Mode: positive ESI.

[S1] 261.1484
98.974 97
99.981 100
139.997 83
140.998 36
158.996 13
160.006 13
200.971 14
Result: Best ion formula, uncertain: C16H21O3+. May be an in-source fragment. RT 301 s.

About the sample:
Run type: pooled QC
Project: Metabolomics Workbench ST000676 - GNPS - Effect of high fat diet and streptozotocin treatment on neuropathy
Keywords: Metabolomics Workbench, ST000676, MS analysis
